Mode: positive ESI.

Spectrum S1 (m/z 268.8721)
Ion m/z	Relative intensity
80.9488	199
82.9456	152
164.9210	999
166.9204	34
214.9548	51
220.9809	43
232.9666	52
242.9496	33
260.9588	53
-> Likely inorganic or metal-containing ion. Observed at 0.3 min.

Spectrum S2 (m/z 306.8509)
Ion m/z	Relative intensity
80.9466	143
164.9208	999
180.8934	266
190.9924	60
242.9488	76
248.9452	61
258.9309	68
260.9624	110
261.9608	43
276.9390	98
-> Likely inorganic or metal-containing ion. Observed at 0.3 min.

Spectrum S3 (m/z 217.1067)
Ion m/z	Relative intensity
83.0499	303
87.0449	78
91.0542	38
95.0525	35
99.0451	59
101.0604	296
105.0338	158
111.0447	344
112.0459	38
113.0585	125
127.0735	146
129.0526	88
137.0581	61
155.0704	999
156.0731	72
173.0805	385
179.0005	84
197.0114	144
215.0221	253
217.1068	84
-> [M+H]+ of C10H16O5; best candidate, uncertain: Lactone G (AA-DEG), O=C1CCCCC(=O)OCCOCCO1. Observed at 3.1 min.
Annotated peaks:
217.1068 precursor
173.0805 C8H13O4+ (C2H4O lost)
155.0704 C8H11O3+ (C2H6O2 lost)
137.0581 C8H9O2+ (C2H8O3 lost)
113.0585 C6H9O2+
111.0447 C6H7O2+
105.0338 C7H5O+
101.0604 C5H9O2+
99.0451 C5H7O2+
87.0449 C4H7O2+
83.0499 C5H7O+
Candidates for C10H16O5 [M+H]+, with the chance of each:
Lactone G (AA-DEG), O=C1CCCCC(=O)OCCOCCO1: 0.59
other: 0.41

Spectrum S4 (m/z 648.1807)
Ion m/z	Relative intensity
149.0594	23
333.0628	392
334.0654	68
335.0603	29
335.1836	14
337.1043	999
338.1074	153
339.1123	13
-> Formula candidates: C26H34NO18+ (100% of fragment height). Observed at 3.9 min.

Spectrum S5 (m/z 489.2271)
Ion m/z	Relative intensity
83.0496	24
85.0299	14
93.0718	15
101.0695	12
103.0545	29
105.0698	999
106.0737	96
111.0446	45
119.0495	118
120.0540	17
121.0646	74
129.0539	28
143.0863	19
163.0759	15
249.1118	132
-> Formula candidates: C28H34NaO6+ (97% of fragment height). Observed at 5.3 min.

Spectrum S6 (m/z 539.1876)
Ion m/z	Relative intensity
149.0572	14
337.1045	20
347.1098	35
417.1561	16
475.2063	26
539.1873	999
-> Likely formula C27H32O10 ([M+Na]+, ion C27H32NaO10+). Class: Benzene and substituted derivatives. Another ion of the same compound would help confirm this. Observed at 6.5 min.
Annotated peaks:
539.1873 precursor
149.0572 C7H10NaO2+

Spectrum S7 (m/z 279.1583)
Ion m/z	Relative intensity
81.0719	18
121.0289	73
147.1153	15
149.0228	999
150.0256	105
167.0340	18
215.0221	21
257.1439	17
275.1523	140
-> Likely formula C16H22O4 ([M+H]+, ion C16H23O4+). Class: Benzene and substituted derivatives. This scan alone may not settle the call. Observed at 7.0 min.
Annotated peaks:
149.0228 C8H5O3+
121.0289 C7H5O2+
Candidates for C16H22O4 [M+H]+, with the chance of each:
Dibutyl phthalate, CCCCOC(=O)c1ccccc1C(=O)OCCCC: 0.30
Diisobutyl phthalate, CC(C)COC(=O)c1ccccc1C(=O)OCC(C)C: 0.12
MEHP, CCCCC(CC)COC(=O)c1ccccc1C(=O)O: 0.03
other: 0.55

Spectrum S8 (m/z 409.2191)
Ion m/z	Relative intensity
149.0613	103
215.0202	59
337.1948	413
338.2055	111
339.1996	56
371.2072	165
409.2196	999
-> Formula candidates: C17H33N2O9+ (100% of fragment height). Observed at 7.1 min.

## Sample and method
Mass spectrometer: maXis
Study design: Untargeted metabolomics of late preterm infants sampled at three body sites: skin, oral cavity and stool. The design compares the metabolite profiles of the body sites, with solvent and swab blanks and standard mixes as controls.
Method: C18 RP-UPLC maXis Impact positive mode
Run type: blank
Tags: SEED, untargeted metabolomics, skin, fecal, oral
